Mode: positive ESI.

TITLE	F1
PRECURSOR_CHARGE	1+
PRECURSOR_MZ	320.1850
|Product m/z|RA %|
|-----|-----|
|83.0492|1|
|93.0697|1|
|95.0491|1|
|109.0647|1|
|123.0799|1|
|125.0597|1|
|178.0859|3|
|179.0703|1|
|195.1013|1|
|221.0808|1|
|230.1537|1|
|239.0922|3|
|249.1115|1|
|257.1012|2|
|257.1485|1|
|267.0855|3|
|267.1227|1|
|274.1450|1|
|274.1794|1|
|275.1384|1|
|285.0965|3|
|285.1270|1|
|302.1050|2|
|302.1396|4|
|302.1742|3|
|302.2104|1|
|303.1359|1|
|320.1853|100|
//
Low-mass fragments fit 125.0597 C7H9O2+, 109.0647 C7H9O+, 95.0491 C6H7O+, 93.0697 C7H9+, 83.0492 C5H7O+. RT = 3.1 min

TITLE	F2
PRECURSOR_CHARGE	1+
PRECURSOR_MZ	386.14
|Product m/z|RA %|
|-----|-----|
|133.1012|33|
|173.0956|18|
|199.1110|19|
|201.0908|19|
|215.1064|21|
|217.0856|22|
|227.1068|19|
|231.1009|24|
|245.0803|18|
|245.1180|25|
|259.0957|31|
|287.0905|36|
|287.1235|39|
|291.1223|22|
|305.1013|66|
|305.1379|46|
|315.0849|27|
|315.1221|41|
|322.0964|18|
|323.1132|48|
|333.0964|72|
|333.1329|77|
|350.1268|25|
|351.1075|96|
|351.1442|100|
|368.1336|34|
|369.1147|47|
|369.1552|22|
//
Low-mass fragments fit 133.1012 C10H13+. RT = 3.1 min

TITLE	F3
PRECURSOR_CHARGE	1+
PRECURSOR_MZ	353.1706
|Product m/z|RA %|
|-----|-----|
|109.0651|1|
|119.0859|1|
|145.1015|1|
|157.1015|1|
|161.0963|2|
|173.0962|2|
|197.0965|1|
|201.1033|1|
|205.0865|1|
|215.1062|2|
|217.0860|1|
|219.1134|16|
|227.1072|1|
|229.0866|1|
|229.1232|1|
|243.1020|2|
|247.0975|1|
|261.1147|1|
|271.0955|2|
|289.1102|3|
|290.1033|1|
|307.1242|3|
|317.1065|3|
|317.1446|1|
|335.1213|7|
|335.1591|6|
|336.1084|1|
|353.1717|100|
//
Low-mass fragments fit 157.1015 C12H13+, 145.1015 C11H13+, 119.0859 C9H11+, 109.0651 C7H9O+. RT = 3.1 min

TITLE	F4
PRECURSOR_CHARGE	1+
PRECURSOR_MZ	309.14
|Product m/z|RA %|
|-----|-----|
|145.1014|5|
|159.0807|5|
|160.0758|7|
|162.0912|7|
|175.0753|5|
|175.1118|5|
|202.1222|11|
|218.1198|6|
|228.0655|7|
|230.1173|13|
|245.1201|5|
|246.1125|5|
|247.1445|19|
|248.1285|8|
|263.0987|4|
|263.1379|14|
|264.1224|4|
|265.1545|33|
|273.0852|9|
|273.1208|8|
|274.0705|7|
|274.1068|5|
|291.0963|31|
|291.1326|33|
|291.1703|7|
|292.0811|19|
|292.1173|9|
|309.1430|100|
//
Low-mass fragments fit 145.1014 C11H13+. RT = 3.2 min

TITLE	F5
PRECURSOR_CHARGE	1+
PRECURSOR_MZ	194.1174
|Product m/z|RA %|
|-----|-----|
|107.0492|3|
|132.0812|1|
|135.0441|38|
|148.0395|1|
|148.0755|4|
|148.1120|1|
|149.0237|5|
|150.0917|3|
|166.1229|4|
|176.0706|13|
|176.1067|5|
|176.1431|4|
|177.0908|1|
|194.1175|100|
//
Low-mass fragments fit 166.1229 C10H16NO+, 150.0917 C9H12NO+, 107.0492 C7H7O+. RT = 3.2 min

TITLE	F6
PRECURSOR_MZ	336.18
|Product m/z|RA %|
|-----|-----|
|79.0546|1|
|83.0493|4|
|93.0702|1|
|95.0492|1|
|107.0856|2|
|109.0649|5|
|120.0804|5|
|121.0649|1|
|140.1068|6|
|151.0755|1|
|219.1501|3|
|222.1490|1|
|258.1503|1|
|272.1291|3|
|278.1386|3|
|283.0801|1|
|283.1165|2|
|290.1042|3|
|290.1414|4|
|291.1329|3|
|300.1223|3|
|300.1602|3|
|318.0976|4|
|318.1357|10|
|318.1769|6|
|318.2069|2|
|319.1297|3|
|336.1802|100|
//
Low-mass fragments fit 140.1068 C8H14NO+, 121.0649 C8H9O+, 120.0804 C8H10N+, 109.0649 C7H9O+, 107.0856 C8H11+, 95.0492 C6H7O+, 93.0702 C7H9+, 83.0493 C5H7O+, 79.0546 C6H7+. Often a marker: 120.0804 (phenylalanine immonium); isomers are possible. RT = 3.2 min

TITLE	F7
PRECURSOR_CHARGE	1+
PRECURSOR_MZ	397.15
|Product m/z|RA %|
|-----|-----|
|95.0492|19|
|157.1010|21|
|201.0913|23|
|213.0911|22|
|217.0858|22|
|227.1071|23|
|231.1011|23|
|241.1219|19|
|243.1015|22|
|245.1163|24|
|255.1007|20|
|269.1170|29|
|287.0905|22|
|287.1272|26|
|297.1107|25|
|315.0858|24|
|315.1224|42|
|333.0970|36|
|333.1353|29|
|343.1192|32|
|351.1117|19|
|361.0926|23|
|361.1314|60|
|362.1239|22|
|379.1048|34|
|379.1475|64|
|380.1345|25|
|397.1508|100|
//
Low-mass fragments fit 157.1010 C12H13+, 95.0492 C6H7O+. RT = 3.2 min

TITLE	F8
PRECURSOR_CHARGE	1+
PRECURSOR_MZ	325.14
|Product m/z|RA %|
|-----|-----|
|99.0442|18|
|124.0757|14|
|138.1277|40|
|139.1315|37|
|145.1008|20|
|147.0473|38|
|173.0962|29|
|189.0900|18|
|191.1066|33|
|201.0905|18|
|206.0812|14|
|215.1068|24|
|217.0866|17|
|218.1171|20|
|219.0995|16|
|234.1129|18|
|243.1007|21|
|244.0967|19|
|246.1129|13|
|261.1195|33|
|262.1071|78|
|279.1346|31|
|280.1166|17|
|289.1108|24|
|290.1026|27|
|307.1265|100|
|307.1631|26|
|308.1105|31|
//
Low-mass fragments fit 145.1008 C11H13+, 138.1277 C9H16N+, 124.0757 C7H10NO+, 99.0442 C5H7O2+. RT = 3.2 min

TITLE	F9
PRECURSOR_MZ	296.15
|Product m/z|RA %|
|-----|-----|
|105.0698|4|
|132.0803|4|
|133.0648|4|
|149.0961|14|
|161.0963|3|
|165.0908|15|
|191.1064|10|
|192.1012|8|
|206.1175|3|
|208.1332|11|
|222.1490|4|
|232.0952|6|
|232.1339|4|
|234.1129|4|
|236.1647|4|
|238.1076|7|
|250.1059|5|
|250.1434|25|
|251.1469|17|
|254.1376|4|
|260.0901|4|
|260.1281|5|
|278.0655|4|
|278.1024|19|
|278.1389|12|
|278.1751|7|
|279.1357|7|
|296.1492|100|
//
Low-mass fragments fit 149.0961 C10H13O+, 132.0803 C9H10N+, 105.0698 C8H9+. RT = 3.3 min

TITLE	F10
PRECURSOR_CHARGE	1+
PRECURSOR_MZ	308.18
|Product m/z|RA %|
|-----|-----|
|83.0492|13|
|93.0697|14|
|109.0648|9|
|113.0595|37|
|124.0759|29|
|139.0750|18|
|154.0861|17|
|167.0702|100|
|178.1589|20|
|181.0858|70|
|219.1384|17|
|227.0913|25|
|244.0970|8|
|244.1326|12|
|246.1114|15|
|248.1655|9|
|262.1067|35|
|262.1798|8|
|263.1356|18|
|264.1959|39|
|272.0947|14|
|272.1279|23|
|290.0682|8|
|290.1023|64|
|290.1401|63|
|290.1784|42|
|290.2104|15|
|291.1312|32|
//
Low-mass fragments fit 124.0759 C7H10NO+, 113.0595 C6H9O2+, 109.0648 C7H9O+, 93.0697 C7H9+, 83.0492 C5H7O+. RT = 3.3 min

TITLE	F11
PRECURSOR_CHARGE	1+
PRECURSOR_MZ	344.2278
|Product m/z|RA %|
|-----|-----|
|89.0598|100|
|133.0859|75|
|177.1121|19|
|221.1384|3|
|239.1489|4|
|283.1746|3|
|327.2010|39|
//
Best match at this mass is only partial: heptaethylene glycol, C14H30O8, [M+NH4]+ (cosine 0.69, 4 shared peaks). Low-mass fragments fit 133.0859 C6H13O3+, 89.0598 C4H9O2+. Often a marker: 133.0859 (polyethylene glycol unit), 89.0598 (polyethylene glycol unit); isomers are possible. RT = 3.3 min

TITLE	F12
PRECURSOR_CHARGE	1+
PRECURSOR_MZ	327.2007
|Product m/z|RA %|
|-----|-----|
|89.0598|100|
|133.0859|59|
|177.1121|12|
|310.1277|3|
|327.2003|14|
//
Low-mass fragments fit 133.0859 C6H13O3+, 89.0598 C4H9O2+. Often a marker: 133.0859 (polyethylene glycol unit), 89.0598 (polyethylene glycol unit); isomers are possible. RT = 3.3 min

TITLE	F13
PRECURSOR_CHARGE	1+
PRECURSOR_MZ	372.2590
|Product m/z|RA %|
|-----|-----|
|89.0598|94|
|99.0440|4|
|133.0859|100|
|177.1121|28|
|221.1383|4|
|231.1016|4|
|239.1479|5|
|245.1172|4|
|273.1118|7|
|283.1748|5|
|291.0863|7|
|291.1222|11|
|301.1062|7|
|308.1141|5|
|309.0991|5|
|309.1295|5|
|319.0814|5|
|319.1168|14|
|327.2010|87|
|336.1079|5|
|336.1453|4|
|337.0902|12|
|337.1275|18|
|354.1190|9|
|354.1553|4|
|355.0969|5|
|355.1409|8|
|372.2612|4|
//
Low-mass fragments fit 133.0859 C6H13O3+, 89.0598 C4H9O2+. Often a marker: 133.0859 (polyethylene glycol unit), 89.0598 (polyethylene glycol unit); isomers are possible. RT = 3.3 min

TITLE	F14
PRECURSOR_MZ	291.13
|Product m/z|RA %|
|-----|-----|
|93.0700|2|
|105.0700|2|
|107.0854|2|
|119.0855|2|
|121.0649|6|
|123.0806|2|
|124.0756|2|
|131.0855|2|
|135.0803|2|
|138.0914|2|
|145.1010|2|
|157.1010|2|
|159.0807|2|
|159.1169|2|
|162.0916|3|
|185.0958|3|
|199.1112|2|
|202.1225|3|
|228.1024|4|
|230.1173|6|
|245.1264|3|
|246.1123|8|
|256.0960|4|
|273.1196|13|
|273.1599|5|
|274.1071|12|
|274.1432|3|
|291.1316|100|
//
Low-mass fragments fit 138.0914 C8H12NO+, 135.0803 C9H11O+, 131.0855 C10H11+, 124.0756 C7H10NO+, 123.0806 C8H11O+, 121.0649 C8H9O+, 119.0855 C9H11+, 107.0854 C8H11+, 105.0700 C8H9+, 93.0700 C7H9+. RT = 3.4 min

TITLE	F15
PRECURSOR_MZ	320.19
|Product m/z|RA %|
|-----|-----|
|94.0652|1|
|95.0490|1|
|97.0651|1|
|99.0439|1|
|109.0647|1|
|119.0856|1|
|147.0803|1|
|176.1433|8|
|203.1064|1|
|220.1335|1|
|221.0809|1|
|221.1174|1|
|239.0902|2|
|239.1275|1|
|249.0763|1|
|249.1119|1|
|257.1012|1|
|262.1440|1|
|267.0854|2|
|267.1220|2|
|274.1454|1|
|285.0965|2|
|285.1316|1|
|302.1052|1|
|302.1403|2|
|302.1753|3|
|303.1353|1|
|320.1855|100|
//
Low-mass fragments fit 119.0856 C9H11+, 109.0647 C7H9O+, 99.0439 C5H7O2+, 97.0651 C6H9O+, 95.0490 C6H7O+, 94.0652 C6H8N+. RT = 3.4 min

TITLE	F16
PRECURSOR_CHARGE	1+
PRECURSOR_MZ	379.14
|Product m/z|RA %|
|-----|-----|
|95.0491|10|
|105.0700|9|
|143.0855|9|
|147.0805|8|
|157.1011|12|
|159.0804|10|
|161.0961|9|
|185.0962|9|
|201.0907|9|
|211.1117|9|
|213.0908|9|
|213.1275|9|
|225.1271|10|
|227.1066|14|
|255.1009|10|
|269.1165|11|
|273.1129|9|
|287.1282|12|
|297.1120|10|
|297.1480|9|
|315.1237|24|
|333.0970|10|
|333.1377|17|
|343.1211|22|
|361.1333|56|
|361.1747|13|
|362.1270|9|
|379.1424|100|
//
Low-mass fragments fit 157.1011 C12H13+, 143.0855 C11H11+, 105.0700 C8H9+, 95.0491 C6H7O+. RT = 3.4 min

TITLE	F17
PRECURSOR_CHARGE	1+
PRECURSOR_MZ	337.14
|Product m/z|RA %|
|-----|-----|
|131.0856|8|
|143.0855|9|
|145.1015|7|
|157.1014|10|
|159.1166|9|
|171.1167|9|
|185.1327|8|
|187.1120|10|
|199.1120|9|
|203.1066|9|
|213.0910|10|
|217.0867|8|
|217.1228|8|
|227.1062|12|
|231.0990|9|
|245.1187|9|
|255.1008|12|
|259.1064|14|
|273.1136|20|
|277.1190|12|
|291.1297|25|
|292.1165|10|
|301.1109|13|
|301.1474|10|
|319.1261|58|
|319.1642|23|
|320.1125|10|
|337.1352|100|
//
Low-mass fragments fit 171.1167 C13H15+, 159.1166 C12H15+, 157.1014 C12H13+, 145.1015 C11H13+, 143.0855 C11H11+, 131.0856 C10H11+. RT = 3.4 min

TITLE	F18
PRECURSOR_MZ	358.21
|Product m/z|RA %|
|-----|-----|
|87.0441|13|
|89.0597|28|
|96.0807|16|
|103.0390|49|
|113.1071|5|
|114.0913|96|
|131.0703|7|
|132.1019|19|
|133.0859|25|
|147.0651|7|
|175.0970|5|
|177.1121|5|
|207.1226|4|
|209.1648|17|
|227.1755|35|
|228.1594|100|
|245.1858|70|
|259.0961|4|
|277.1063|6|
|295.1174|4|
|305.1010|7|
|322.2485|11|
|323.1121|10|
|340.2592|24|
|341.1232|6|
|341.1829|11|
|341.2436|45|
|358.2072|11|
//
Likely magnesium adduct ion: MgC16H33N3O2Cl+. RT = 3.4 min

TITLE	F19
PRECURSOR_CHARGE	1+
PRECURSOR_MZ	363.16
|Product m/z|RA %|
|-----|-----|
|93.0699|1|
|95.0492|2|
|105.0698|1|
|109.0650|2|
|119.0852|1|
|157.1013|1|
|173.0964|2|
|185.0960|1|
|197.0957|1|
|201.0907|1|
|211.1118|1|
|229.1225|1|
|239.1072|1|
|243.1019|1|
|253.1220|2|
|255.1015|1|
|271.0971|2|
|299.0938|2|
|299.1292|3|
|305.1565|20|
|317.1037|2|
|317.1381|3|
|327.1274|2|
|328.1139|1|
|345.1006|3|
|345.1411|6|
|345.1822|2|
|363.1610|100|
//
Likely calcium adduct ion: CaC16H32O4Cl+. RT = 3.4 min

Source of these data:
Source given for the study: environmental samples
Instrument: Q Exactive
Preparation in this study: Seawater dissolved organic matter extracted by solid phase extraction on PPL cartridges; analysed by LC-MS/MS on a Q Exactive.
Extract: PPL solid phase extraction
Material: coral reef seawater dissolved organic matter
Setting: coral reef
Data set: Coral Reef DOM - HRAMP
Accession: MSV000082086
